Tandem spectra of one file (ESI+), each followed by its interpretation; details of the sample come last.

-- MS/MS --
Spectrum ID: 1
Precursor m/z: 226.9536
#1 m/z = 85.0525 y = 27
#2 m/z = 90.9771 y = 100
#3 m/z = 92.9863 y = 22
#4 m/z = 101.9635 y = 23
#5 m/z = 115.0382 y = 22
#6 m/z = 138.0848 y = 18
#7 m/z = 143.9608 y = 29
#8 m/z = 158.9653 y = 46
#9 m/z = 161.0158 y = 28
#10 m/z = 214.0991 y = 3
Likely inorganic or metal-containing ion. A better scan would help confirm this. Confidence 0.78. RT 8.7 min.

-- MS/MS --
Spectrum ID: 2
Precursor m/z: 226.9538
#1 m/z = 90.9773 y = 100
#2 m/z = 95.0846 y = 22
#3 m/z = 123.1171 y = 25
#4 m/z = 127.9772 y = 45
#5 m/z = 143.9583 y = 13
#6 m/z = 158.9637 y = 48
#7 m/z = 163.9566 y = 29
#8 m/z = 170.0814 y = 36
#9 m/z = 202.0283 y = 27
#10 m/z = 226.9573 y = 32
Likely inorganic or metal-containing ion. A better scan would help confirm this. Confidence 0.78. RT 8.7 min.

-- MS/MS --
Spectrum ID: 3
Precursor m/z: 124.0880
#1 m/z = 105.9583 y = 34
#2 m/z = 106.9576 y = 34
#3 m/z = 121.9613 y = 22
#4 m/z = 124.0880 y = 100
Best ion formula, uncertain: C6H10N3+. RT 8.8 min.

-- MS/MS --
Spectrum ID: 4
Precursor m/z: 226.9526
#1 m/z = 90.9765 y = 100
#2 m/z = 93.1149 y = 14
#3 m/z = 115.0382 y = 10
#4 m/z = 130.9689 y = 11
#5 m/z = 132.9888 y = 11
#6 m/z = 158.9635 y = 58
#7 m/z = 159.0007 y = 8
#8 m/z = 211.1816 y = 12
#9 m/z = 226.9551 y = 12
Likely salt cluster ion: C3HO4F3Na3+. A better scan would help confirm this. Confidence 0.95. RT 8.8 min.

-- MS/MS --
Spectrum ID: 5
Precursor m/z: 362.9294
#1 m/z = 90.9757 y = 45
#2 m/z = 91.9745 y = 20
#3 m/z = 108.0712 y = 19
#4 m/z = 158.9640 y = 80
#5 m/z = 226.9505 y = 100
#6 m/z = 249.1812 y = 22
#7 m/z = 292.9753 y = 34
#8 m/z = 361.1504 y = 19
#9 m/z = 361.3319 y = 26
Likely inorganic or metal-containing ion. Confidence 0.80. RT 8.8 min.

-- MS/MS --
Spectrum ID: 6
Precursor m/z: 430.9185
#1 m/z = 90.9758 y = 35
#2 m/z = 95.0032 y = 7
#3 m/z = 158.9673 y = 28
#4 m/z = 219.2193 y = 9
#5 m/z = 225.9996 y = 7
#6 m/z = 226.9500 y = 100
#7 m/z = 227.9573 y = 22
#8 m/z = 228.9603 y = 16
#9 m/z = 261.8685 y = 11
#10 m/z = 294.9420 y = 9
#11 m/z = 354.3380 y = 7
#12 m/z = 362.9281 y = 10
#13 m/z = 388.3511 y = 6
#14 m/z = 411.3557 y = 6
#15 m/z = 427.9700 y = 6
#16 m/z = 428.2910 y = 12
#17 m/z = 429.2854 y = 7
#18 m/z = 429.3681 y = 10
Likely inorganic or metal-containing ion. Confidence 0.80. RT 8.8 min.

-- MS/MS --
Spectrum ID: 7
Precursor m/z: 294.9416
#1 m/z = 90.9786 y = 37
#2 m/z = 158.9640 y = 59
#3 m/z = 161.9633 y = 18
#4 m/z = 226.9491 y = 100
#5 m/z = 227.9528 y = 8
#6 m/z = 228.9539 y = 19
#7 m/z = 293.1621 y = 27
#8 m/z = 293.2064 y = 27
Likely salt cluster ion: C4O4F6Na3+. Confidence 0.97. RT 8.8 min.

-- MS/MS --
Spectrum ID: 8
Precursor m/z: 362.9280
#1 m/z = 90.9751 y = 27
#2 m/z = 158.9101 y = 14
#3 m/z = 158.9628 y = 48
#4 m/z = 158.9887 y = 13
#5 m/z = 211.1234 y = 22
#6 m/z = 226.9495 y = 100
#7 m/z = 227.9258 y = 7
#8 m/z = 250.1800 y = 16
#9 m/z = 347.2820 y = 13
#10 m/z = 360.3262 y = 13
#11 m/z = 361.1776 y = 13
Likely inorganic or metal-containing ion. Confidence 0.80. RT 8.9 min.

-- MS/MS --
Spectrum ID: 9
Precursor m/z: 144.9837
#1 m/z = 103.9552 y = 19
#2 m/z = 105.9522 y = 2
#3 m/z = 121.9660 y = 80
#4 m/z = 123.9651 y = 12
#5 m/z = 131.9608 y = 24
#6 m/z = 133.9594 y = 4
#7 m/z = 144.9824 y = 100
Likely inorganic or metal-containing ion. A better scan would help confirm this. Confidence 0.72. RT 8.9 min.

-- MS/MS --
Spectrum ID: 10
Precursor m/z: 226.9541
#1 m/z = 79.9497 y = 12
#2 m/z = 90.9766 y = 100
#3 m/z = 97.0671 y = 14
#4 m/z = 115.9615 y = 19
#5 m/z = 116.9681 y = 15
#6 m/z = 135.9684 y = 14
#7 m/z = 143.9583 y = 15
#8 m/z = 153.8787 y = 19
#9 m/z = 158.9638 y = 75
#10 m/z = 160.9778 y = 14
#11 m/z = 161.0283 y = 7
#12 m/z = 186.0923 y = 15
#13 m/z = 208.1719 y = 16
Likely salt cluster ion: C3HO4F3Na3+. A better scan would help confirm this. Confidence 0.95. RT 8.9 min.

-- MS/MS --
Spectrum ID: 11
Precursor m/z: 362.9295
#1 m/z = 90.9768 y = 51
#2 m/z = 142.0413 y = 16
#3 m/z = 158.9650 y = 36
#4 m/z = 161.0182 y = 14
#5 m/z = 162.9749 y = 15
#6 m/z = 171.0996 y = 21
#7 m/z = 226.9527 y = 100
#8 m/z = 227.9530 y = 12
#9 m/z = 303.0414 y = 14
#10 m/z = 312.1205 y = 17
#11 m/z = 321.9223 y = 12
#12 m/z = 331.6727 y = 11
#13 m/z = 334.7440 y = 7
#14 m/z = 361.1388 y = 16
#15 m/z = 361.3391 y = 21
Likely inorganic or metal-containing ion. Confidence 0.80. RT 8.9 min.

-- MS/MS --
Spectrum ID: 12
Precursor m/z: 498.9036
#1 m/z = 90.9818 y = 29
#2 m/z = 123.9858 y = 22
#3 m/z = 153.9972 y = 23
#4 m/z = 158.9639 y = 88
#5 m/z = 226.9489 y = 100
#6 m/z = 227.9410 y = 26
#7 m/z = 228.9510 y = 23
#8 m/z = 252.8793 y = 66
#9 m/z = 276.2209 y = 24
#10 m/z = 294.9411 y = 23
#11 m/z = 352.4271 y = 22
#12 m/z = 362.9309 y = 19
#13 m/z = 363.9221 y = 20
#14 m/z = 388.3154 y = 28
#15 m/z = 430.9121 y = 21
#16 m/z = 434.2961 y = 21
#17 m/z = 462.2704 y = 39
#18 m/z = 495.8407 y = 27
Likely inorganic or metal-containing ion. A better scan would help confirm this. Confidence 0.63. RT 8.9 min.

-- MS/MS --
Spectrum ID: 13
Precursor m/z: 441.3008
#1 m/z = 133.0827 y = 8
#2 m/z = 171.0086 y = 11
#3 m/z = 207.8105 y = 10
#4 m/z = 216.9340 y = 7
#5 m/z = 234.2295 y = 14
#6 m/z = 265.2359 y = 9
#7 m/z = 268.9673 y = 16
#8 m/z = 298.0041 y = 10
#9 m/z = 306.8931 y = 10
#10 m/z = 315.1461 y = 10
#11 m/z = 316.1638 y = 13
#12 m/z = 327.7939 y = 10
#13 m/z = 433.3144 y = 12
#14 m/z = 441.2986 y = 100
Best ion formula, uncertain: C26H42NaO4+. RT 8.9 min.

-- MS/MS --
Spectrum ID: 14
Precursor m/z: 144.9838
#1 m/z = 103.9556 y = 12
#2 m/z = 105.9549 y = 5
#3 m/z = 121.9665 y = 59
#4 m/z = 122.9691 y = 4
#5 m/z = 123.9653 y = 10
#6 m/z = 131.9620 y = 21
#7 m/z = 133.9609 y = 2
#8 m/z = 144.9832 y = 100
Likely inorganic or metal-containing ion. A better scan would help confirm this. Confidence 0.66. RT 8.9 min.

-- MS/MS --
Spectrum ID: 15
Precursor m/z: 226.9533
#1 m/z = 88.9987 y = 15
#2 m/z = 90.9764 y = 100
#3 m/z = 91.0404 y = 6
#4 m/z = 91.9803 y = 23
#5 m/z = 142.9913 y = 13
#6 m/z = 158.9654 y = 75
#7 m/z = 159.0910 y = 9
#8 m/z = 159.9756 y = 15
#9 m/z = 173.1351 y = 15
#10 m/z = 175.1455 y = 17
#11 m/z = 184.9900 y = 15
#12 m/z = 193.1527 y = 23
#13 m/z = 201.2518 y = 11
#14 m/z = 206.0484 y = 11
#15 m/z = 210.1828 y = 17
Likely salt cluster ion: C3HO4F3Na3+. A better scan would help confirm this. Confidence 0.95. RT 8.9 min.

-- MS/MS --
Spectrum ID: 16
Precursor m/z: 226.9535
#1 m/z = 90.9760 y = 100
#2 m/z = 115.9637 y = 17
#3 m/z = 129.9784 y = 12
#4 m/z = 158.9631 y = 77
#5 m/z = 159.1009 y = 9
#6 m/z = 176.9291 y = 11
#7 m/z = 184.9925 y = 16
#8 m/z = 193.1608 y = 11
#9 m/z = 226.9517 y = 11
Likely salt cluster ion: C3HO4F3Na3+. A better scan would help confirm this. Confidence 0.95. RT 8.9 min.

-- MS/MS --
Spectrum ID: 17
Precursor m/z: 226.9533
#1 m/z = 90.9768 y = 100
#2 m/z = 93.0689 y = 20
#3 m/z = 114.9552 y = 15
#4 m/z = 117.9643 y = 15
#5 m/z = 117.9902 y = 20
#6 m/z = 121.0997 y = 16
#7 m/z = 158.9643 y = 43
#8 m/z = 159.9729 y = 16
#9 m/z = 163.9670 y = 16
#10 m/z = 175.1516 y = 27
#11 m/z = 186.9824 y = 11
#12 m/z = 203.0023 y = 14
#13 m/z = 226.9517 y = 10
Likely salt cluster ion: C3HO4F3Na3+. A better scan would help confirm this. Confidence 0.95. RT 9.0 min.

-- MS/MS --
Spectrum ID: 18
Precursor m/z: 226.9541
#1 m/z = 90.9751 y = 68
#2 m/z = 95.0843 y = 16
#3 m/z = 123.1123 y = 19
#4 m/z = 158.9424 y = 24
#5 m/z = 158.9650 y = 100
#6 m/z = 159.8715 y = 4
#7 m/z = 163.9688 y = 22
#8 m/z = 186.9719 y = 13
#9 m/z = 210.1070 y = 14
Likely salt cluster ion: C3HO4F3Na3+. A better scan would help confirm this. Confidence 0.95. RT 9.0 min.

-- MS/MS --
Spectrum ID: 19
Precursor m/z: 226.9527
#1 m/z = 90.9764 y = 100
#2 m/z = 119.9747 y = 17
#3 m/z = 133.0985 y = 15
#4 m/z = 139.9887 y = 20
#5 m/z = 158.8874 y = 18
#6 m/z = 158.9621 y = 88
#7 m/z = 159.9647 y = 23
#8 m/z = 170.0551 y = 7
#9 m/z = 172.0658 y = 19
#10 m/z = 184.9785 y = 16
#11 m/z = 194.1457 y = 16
Likely inorganic or metal-containing ion. Confidence 0.80. RT 9.0 min.

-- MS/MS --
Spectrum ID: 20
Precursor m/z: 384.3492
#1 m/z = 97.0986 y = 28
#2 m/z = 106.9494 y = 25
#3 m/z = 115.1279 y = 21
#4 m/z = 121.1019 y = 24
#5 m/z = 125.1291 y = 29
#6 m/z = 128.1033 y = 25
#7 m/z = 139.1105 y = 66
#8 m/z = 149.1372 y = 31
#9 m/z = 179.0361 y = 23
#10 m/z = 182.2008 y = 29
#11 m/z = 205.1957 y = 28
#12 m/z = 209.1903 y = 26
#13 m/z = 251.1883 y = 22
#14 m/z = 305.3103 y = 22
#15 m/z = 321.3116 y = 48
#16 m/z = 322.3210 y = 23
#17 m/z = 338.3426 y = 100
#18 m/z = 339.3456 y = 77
Best ion formula, uncertain: C23H46NO3+. Much of the strong signal is not assigned to this ion. RT 9.2 min.

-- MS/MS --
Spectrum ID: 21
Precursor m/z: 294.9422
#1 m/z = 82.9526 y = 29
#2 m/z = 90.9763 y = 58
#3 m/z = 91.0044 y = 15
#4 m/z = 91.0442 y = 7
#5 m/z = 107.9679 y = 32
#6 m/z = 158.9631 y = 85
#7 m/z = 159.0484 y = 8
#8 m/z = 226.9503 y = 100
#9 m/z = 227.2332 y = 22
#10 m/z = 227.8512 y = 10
Likely salt cluster ion: C4O4F6Na3+. Confidence 0.97. RT 9.2 min.

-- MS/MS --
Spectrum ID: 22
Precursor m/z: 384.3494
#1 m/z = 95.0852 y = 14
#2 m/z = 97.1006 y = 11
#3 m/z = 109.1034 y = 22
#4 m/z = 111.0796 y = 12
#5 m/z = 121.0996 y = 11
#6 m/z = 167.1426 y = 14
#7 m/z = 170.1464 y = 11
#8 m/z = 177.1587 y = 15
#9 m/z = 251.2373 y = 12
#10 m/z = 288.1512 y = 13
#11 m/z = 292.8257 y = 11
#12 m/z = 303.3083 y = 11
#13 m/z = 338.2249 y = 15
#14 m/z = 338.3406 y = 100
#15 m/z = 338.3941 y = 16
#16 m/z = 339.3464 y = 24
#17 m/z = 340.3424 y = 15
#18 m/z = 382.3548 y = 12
Composition C23H46NO3+; not identified further. RT 9.2 min.

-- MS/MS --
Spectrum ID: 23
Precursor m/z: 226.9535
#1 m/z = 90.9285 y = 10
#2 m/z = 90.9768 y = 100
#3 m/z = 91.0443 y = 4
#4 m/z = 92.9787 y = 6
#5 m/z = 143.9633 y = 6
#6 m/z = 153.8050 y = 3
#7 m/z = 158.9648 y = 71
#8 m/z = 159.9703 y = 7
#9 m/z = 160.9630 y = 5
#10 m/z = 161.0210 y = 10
Likely salt cluster ion: C3HO4F3Na3+. Confidence 0.97. RT 9.2 min.

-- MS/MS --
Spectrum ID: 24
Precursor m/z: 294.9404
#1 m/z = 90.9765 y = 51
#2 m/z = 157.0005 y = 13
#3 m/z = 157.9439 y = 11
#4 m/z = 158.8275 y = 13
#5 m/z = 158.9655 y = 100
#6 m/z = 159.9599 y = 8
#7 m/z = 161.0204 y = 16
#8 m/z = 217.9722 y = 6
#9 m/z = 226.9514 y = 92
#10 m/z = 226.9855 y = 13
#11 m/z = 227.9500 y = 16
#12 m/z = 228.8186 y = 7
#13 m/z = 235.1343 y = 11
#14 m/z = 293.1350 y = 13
Likely inorganic or metal-containing ion. Confidence 0.80. RT 9.2 min.

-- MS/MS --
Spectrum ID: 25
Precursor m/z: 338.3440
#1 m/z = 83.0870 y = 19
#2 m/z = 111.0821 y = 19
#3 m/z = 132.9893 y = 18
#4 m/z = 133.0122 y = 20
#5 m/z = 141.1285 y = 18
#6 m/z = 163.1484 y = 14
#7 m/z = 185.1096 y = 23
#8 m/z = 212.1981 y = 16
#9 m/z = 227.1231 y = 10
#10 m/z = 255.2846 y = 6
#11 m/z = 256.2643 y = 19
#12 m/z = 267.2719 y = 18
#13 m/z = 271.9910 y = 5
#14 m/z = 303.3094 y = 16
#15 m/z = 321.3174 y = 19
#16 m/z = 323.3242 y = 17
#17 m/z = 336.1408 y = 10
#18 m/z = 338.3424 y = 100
Best ion formula, uncertain: C22H44NO+. A better scan would help confirm this. RT 9.3 min.

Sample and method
Organism: Homo sapiens
Acquired on: maXis
Extract: ethanol-water (1:1)
Material: hand skin swab
Clinical group: healthy
Method: C18 reverse phase, ESI positive, maXis
Project: Trace detection of skin molecules on objects Volunteers 1-11 MS/MS Data
Tags: proteomics
Repository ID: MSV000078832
